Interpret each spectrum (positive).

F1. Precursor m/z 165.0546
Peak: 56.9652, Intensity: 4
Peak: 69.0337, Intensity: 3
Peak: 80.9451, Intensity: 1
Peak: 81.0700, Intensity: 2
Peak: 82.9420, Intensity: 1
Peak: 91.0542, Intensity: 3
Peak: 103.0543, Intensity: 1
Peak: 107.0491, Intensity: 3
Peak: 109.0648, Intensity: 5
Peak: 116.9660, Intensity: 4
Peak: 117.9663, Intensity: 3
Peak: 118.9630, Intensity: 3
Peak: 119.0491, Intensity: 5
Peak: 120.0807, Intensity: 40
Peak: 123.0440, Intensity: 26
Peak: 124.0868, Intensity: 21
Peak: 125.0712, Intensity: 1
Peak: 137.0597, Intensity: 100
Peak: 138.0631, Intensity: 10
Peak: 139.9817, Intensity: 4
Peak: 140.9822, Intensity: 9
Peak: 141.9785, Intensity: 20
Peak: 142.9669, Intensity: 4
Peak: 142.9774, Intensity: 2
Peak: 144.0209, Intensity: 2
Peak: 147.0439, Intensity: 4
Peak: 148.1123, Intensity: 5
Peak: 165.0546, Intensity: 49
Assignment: Losses from the precursor: CO to 137.0597, C2H2O to 123.0440. RT = 75 s

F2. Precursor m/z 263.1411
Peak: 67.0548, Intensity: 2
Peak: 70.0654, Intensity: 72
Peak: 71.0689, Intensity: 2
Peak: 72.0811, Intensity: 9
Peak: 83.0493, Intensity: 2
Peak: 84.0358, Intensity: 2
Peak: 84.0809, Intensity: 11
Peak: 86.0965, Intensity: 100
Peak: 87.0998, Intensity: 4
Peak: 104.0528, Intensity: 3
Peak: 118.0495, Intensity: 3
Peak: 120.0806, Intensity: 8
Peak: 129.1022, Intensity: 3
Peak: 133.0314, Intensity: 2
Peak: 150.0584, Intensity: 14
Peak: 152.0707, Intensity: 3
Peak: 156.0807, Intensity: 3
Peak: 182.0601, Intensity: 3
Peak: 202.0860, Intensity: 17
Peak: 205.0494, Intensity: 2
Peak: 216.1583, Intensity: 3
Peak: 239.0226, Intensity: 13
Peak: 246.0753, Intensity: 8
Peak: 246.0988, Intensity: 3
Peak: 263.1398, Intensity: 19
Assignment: Likely Leu-met, CSCCC(NC(=O)C(N)CC(C)C)C(=O)O or a close isomer (C11H22N2O3S, [M+H]+). Class: Carboxylic acids and derivatives. RT = 75 s.
Annotated peaks: 70.0654 C4H8N+; 72.0811 C4H10N+; 84.0809 C5H10N+; 86.0965 C5H12N+; 120.0806 C8H10N+; 150.0584 C5H12NO2S+; 263.1398 C11H23N2O3S+ precursor
Possible structures for C11H22N2O3S [M+H]+ (probability): 28% Leu-met, CSCCC(NC(=O)C(N)CC(C)C)C(=O)O; 6% H-Ile-Met-OH, CCC(C)C(N)C(=O)NC(CCSC)C(=O)O; 66% other

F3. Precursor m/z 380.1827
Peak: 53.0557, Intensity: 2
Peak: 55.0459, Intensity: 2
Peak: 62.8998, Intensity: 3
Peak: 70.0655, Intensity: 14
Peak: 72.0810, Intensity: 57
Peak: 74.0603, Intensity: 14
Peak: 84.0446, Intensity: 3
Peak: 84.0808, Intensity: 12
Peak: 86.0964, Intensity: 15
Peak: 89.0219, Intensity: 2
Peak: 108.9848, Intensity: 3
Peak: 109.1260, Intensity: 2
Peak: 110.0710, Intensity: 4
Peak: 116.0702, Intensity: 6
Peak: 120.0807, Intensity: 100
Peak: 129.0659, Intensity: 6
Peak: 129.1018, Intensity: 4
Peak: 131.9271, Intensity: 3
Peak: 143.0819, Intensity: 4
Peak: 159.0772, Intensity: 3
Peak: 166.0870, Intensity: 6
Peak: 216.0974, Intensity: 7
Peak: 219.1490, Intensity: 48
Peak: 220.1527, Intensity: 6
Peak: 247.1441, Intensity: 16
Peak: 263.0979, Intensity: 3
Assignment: [M+H]+ of C18H25N3O6; a weak lead is Val-Phe-Asp, CC(C)C(N)C(=O)NC(Cc1ccccc1)C(=O)NC(CC(=O)O)C(=O)O or something close to it. Class: Polypeptides. RT = 76 s.
Annotated peaks: 70.0655 C4H8N+; 72.0810 C4H10N+; 74.0603 C3H8NO+; 84.0808 C5H10N+; 86.0964 C5H12N+; 110.0710 C5H8N3+; 116.0702 C5H10NO2+; 120.0807 C8H10N+; 129.0659 C5H9N2O2+; 166.0870 C9H12NO2+; 216.0974 C8H14N3O4+; 219.1490 C13H19N2O+; 247.1441 C14H19N2O2+
Possible structures for C18H25N3O6 [M+H]+ (probability): 61% Val-Phe-Asp, CC(C)C(N)C(=O)NC(Cc1ccccc1)C(=O)NC(CC(=O)O)C(=O)O; 39% other

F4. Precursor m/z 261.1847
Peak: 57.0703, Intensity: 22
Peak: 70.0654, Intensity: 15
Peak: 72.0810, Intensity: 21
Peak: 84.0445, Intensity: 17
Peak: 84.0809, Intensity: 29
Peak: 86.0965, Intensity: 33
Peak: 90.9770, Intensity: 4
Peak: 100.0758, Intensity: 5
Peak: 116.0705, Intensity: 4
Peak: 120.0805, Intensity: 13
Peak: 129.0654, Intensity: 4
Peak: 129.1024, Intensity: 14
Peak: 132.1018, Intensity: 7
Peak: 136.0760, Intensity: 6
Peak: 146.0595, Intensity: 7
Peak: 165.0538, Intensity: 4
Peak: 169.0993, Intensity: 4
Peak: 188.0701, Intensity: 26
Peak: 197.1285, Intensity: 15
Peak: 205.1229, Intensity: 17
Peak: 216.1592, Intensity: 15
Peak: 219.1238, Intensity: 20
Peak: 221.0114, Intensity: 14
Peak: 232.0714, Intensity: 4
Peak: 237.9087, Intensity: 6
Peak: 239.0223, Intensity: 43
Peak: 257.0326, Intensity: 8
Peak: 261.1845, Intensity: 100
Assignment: Losses from the precursor: C4H8 to 205.1229. Small ions: 86.0965 C5H12N+, 84.0809 C5H10N+, 72.0810 C4H10N+, 70.0654 C4H8N+, 57.0703 C4H9+. Commonly read as 86.0965 (leucine or isoleucine immonium), 84.0809 (lysine or pipecolate immonium), 70.0654 (proline immonium), though other structures fit. RT = 77 s

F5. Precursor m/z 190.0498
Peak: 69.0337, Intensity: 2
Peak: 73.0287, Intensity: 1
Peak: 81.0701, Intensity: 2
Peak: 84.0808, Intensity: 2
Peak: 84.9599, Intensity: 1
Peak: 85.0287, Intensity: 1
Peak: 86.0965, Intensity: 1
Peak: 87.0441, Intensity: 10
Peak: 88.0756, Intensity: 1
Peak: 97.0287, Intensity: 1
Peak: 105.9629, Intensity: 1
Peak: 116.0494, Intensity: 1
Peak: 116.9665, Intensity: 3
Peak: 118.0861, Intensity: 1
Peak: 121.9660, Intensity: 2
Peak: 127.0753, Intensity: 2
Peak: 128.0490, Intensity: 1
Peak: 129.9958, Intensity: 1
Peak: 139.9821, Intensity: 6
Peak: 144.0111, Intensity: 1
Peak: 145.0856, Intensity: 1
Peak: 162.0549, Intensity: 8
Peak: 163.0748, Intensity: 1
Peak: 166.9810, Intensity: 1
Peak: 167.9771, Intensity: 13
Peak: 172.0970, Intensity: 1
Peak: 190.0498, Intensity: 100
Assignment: Likely formula C10H7NO3 ([M+H]+, ion C10H8NO3+). RT = 78 s

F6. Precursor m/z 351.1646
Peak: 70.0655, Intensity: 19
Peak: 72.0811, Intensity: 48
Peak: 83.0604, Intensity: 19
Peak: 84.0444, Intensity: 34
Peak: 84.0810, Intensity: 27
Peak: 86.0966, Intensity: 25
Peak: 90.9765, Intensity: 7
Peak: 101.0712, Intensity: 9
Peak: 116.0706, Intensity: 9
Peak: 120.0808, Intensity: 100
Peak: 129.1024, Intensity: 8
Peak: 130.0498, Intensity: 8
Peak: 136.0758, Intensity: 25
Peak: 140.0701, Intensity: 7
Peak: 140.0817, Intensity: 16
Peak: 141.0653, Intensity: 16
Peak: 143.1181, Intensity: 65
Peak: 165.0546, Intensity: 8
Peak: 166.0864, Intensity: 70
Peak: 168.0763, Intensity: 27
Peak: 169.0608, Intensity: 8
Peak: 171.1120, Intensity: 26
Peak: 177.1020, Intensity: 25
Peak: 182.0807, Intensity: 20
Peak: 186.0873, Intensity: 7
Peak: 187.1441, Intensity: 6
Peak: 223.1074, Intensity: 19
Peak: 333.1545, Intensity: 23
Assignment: Likely Gln-Gly-Phe, NC(=O)CCC(N)C(=O)NCC(=O)NC(Cc1ccccc1)C(=O)O or a close isomer (C16H22N4O5, [M+H]+). Class: Polypeptides. RT = 79 s.
Annotated peaks: 70.0655 C4H8N+; 72.0811 C4H10N+; 83.0604 C4H7N2+; 84.0444 C4H6NO+; 84.0810 C5H10N+; 86.0966 C5H12N+; 101.0712 C4H9N2O+; 116.0706 C5H10NO2+; 120.0808 C8H10N+; 129.1024 C6H13N2O+; 130.0498 C5H8NO3+; 136.0758 C8H10NO+; 140.0701 C7H10NO2+; 140.0817 C6H10N3O+; 141.0653 C6H9N2O2+; 143.1181 C7H15N2O+; 165.0546 C9H9O3+; 166.0864 C9H12NO2+; 168.0763 C7H10N3O2+; 169.0608 C7H9N2O3+; 171.1120 C8H15N2O2+; 177.1020 C10H13N2O+; 182.0807 C9H12NO3+; 186.0873 C7H12N3O3+; 187.1441 C9H19N2O2+; 223.1074 C11H15N2O3+; 333.1545 C16H21N4O4+ loss of H2O
Possible structures for C16H22N4O5 [M+H]+ (probability): 74% Gln-Gly-Phe, NC(=O)CCC(N)C(=O)NCC(=O)NC(Cc1ccccc1)C(=O)O; 26% other

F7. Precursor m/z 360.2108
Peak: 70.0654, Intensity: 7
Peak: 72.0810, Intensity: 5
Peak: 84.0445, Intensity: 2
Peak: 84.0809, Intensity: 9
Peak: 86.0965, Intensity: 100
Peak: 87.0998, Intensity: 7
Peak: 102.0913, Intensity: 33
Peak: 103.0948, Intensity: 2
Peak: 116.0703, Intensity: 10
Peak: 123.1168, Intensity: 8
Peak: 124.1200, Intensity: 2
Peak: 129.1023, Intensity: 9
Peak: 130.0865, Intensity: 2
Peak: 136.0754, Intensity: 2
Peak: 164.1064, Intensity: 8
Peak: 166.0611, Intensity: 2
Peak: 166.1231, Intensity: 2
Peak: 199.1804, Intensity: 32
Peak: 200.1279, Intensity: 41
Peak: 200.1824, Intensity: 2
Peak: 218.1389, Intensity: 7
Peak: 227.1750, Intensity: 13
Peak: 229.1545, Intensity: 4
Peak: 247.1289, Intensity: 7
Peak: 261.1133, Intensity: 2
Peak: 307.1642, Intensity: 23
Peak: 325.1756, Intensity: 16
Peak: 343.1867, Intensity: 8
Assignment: [M+H]+ of C16H29N3O6; a weak lead is Leu-Ile-Asp, CCC(C)C(NC(=O)C(N)CC(C)C)C(=O)NC(CC(=O)O)C(=O)O or something close to it. RT = 79 s.
Annotated peaks: 70.0654 C4H8N+; 72.0810 C4H10N+; 84.0809 C5H10N+; 86.0965 C5H12N+; 102.0913 C5H12NO+; 116.0703 C5H10NO2+; 123.1168 C9H15+; 129.1023 C6H13N2O+; 164.1064 C10H14NO+; 199.1804 C11H23N2O+; 200.1279 C10H18NO3+; 218.1389 C10H20NO4+; 227.1750 C12H23N2O2+; 229.1545 C11H21N2O3+; 247.1289 C10H19N2O5+; 307.1642 C16H23N2O4+ loss of 2 H2O + NH3; 325.1756 C16H25N2O5+ loss of H2O + NH3; 343.1867 C16H27N2O6+ loss of NH3

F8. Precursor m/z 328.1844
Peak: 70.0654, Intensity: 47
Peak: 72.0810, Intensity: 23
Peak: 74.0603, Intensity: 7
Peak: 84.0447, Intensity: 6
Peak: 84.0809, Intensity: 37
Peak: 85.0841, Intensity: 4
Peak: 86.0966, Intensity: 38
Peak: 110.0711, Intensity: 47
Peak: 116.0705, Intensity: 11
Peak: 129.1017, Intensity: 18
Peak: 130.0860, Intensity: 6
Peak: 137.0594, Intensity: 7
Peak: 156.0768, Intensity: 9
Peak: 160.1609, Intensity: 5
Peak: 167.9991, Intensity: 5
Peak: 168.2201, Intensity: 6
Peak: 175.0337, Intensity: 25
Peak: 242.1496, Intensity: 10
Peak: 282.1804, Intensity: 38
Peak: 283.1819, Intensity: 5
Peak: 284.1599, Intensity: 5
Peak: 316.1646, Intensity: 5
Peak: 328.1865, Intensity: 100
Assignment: Likely formula C15H25N3O5 ([M+H]+, ion C15H26N3O5+). Class: Carboxylic acids and derivatives. RT = 80 s.
Annotated peaks: 70.0654 C4H8N+; 72.0810 C4H10N+; 74.0603 C3H8NO+; 84.0447 C4H6NO+; 84.0809 C5H10N+; 86.0966 C5H12N+; 110.0711 C5H8N3+; 116.0705 C5H10NO2+; 129.1017 C6H13N2O+; 130.0860 C6H12NO2+; 137.0594 C8H9O2+; 156.0768 C6H10N3O2+; 175.0337 C5H7N2O5+; 242.1496 C11H20N3O3+ loss of C4H6O2; 282.1804 C14H24N3O3+ loss of CH2O2; 284.1599 C13H22N3O4+ loss of C2H4O; 328.1865 C15H26N3O5+ precursor
Possible structures for C15H25N3O5 [M+H]+ (probability): 11% O=C(CCCCCCC(O)CO)NC(Cc1cnc[nH]1)C(=O)O (in silico); 89% other

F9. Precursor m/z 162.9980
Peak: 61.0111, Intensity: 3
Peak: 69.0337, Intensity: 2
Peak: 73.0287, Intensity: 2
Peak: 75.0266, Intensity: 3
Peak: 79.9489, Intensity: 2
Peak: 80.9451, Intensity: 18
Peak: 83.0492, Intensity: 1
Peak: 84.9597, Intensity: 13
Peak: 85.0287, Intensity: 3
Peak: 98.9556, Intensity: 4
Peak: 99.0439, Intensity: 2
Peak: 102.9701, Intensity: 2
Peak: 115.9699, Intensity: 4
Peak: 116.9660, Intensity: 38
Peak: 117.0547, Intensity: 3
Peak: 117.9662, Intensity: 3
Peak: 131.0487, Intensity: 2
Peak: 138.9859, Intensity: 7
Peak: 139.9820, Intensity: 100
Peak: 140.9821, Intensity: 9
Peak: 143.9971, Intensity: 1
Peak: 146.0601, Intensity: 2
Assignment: Reads as inorganic or metal-containing ion. RT = 81 s

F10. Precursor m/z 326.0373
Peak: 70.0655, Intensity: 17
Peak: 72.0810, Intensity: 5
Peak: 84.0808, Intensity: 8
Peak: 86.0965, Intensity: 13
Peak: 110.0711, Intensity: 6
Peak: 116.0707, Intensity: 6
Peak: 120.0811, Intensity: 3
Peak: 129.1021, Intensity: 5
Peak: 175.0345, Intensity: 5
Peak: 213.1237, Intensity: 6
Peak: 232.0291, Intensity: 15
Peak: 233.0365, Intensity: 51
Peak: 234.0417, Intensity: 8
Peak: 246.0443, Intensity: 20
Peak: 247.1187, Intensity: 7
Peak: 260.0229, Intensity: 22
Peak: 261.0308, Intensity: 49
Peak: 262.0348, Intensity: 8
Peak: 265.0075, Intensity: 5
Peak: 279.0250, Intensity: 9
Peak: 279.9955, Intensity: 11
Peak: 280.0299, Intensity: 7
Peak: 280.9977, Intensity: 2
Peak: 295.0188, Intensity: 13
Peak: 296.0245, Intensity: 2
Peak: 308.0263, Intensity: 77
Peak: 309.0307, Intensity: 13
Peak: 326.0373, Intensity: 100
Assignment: Likely Urothion, CSc1c(C(O)CO)sc2nc3nc(N)[nH]c(=O)c3nc12 (C11H11N5O3S2, [M+H]+). Class: Pteridines and derivatives. RT = 82 s.
Annotated peaks: 70.0655 C4H8N+; 110.0711 C5H8N3+; 232.0291 C9H6N5OS+ loss of C2H6O2S; 246.0443 C10H8N5OS+ loss of CH4O2S; 260.0229 C10H6N5O2S+ loss of CH6OS; 261.0308 C10H7N5O2S+•; 279.0250 C10H9N5OS2+•; 279.9955 C9H6N5O2S2+ loss of C2H6O; 295.0188 C10H9N5O2S2+•; 308.0263 C11H10N5O2S2+ loss of H2O; 326.0373 C11H12N5O3S2+ precursor
Possible structures for C11H11N5O3S2 [M+H]+ (probability): 77% Urothion, CSc1c(C(O)CO)sc2nc3nc(N)[nH]c(=O)c3nc12; 23% other

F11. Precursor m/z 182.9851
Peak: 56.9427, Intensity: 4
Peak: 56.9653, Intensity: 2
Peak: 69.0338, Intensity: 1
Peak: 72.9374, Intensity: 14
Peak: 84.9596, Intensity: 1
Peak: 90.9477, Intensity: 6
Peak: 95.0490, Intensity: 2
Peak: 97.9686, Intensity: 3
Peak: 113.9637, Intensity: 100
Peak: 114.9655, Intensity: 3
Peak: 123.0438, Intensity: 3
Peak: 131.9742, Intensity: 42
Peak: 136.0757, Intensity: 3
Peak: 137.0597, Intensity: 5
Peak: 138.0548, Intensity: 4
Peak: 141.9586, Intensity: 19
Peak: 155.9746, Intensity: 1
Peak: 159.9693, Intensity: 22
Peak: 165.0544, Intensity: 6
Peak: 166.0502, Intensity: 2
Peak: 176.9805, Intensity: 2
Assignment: Reads as inorganic or metal-containing ion. RT = 82 s

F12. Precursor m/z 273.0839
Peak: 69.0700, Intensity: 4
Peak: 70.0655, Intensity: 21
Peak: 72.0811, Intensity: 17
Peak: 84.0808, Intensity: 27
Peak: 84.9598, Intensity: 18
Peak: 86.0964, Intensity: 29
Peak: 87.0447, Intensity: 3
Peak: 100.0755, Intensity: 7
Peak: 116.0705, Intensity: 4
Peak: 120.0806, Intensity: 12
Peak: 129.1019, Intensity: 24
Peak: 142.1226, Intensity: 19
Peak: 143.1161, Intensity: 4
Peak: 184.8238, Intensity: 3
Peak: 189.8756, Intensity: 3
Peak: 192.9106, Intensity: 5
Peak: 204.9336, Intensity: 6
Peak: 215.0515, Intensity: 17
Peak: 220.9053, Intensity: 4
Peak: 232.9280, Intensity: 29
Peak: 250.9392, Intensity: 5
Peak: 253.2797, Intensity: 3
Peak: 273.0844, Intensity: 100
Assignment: Composition C12H14N2NaO4+; not identified further. This ion alone may not settle the call. RT = 83 s

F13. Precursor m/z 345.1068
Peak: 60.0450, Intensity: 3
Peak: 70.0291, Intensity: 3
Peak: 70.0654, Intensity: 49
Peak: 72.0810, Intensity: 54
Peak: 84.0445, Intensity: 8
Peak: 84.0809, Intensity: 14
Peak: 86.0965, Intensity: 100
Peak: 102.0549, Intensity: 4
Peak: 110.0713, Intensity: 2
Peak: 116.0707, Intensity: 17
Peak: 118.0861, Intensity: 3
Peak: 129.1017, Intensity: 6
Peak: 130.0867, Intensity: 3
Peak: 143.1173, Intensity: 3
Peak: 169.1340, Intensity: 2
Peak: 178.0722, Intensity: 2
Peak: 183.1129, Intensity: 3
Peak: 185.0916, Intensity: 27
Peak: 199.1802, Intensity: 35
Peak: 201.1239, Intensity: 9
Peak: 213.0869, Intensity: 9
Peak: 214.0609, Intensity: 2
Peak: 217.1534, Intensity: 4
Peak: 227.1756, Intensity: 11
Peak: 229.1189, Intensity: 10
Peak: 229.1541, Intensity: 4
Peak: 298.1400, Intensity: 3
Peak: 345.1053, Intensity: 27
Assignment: Small ions: 116.0707 C5H10NO2+, 86.0965 C5H12N+, 84.0809 C5H10N+, 84.0445 C4H6NO+, 72.0810 C4H10N+, 70.0654 C4H8N+. Commonly read as 86.0965 (leucine or isoleucine immonium), 70.0654 (proline immonium), though other structures fit. RT = 83 s

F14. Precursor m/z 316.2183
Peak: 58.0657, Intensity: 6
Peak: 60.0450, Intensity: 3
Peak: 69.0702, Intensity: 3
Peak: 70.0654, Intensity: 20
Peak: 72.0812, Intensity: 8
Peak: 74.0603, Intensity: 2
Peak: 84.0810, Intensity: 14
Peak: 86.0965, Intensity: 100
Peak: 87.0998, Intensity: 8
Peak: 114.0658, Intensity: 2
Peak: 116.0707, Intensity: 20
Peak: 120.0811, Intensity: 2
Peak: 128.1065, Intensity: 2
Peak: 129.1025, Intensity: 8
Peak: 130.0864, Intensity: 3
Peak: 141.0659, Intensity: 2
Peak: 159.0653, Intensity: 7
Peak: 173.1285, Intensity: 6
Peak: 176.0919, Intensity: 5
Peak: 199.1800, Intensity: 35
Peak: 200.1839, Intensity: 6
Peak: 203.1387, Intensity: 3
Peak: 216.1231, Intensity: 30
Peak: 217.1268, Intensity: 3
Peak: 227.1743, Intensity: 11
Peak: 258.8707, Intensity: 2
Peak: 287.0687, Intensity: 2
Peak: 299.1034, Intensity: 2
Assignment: Small ions: 116.0707 C5H10NO2+, 86.0965 C5H12N+, 84.0810 C5H10N+, 72.0812 C4H10N+, 70.0654 C4H8N+, 58.0657 C3H8N+. Commonly read as 86.0965 (leucine or isoleucine immonium), 70.0654 (proline immonium), though other structures fit. RT = 84 s

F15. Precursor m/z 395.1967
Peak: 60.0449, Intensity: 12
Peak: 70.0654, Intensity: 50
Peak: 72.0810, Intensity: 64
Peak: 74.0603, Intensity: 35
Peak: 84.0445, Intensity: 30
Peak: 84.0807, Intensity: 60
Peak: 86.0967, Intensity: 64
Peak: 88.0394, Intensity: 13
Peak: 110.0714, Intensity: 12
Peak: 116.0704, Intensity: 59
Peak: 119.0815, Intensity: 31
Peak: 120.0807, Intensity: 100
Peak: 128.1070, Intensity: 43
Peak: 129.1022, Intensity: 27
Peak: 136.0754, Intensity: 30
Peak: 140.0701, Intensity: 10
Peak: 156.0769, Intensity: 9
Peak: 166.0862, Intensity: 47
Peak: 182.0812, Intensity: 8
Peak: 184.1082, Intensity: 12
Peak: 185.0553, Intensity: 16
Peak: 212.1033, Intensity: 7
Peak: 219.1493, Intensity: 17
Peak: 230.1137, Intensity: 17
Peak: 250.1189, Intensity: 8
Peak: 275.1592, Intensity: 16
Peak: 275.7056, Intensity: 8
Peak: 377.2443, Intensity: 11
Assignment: Small ions: 120.0807 C8H10N+, 116.0704 C5H10NO2+, 88.0394 C3H6NO2+, 86.0967 C5H12N+, 84.0807 C5H10N+, 84.0445 C4H6NO+, 74.0603 C3H8NO+, 72.0810 C4H10N+, 70.0654 C4H8N+, 60.0449 C2H6NO+. Commonly read as 120.0807 (phenylalanine immonium), 86.0967 (leucine or isoleucine immonium), 84.0807 (lysine or pipecolate immonium), though other structures fit. Tentative formulas, best first: C23H27N2O4+ 0.48. RT = 84 s

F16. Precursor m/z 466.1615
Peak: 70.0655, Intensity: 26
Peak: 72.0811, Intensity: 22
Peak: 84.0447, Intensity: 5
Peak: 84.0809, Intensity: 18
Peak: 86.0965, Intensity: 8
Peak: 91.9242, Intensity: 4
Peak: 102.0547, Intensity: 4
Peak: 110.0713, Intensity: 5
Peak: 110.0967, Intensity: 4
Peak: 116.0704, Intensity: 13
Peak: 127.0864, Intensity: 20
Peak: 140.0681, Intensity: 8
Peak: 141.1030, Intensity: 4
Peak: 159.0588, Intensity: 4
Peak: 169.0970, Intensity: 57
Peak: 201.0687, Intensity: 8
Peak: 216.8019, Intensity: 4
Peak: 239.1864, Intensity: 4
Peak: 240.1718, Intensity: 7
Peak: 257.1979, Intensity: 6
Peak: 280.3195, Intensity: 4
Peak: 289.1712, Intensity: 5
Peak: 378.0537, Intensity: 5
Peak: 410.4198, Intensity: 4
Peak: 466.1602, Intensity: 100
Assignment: Small ions: 141.1030 C7H13N2O+, 116.0704 C5H10NO2+, 110.0967 C7H12N+, 102.0547 C4H8NO2+, 86.0965 C5H12N+, 84.0809 C5H10N+, 84.0447 C4H6NO+, 72.0811 C4H10N+, 70.0655 C4H8N+. Commonly read as 84.0809 (lysine or pipecolate immonium), 70.0655 (proline immonium), though other structures fit. RT = 84 s

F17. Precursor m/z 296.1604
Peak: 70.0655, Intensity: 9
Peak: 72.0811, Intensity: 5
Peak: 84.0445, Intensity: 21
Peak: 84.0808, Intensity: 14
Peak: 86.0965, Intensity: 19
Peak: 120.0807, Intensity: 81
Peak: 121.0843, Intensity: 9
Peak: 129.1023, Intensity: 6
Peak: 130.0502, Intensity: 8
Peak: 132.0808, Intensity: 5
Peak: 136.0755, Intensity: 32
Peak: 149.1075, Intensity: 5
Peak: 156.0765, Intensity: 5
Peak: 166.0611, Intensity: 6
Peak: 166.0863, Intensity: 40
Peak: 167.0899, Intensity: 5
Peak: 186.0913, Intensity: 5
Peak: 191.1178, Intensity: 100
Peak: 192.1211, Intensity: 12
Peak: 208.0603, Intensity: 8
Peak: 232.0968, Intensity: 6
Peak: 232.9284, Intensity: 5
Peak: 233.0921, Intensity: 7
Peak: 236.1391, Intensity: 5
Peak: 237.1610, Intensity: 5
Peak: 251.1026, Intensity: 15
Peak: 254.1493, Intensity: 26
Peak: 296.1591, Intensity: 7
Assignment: Likely formula C14H18N2O4 ([M+NH4]+, ion C14H22N3O4+). RT = 85 s.
Annotated peaks: 70.0655 C4H8N+; 72.0811 C4H10N+; 84.0445 C4H6NO+; 84.0808 C5H10N+; 86.0965 C5H12N+; 120.0807 C8H10N+; 129.1023 C6H13N2O+; 130.0502 C5H8NO3+; 132.0808 C9H10N+; 136.0755 C8H10NO+; 149.1075 C9H13N2+; 156.0765 C6H10N3O2+; 166.0611 C7H8N3O2+; 166.0863 C9H12NO2+; 186.0913 C12H12NO+; 191.1178 C11H15N2O+; 208.0603 C10H10NO4+ loss of C4H12N2; 232.0968 C13H14NO3+ loss of CH8N2O; 233.0921 C12H13N2O3+ loss of C2H9NO; 236.1391 C12H18N3O2+ loss of C2H4O2; 237.1610 C13H21N2O2+ loss of CHNO2; 251.1026 C12H15N2O4+ loss of C2H7N; 254.1493 C12H20N3O3+ loss of C2H2O; 296.1591 C14H22N3O4+ precursor
Possible structures for C14H18N2O4 [M+NH4]+ (probability): 10% 2-(2-acetamidopropanoylamino)-3-phenylpropanoic acid, CC(=O)NC(C)C(=O)NC(Cc1ccccc1)C(=O)O; 90% other

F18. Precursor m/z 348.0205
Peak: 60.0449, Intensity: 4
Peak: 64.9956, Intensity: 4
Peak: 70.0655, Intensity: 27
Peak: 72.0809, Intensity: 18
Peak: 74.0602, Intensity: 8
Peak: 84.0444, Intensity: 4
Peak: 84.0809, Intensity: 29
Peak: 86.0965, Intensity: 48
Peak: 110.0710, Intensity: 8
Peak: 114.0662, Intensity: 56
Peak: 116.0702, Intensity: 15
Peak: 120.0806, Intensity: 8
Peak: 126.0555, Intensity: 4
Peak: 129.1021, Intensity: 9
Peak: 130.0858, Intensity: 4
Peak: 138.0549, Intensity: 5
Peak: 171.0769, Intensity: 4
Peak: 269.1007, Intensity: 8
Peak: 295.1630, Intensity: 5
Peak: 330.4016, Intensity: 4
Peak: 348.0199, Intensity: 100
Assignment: Ion formula probably C11H11N5NaO3S2+. This ion alone may not settle the call. RT = 85 s

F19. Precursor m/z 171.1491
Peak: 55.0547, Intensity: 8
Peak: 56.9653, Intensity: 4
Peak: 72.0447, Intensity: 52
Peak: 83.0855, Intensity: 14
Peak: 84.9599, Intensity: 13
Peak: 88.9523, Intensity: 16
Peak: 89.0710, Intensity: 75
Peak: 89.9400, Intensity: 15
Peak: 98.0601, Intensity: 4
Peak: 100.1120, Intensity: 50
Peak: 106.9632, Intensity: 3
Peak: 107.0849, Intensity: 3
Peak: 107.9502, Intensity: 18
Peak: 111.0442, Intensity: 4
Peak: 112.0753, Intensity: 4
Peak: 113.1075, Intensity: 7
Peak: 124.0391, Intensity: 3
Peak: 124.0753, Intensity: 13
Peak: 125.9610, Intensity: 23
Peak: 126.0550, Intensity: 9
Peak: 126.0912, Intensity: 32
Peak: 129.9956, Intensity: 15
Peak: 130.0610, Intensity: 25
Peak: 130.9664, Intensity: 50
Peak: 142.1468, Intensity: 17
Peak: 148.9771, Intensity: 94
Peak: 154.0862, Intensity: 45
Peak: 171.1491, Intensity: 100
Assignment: Likely formula C9H18N2O ([M+H]+, ion C9H19N2O+). RT = 86 s

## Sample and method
Sample origin: Mus musculus
MS platform: Q Exactive
Preparation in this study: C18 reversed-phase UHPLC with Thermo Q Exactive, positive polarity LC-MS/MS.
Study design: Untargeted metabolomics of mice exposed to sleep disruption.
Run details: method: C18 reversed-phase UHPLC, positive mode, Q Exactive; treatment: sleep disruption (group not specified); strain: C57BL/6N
Data set: ONR MouseStudy
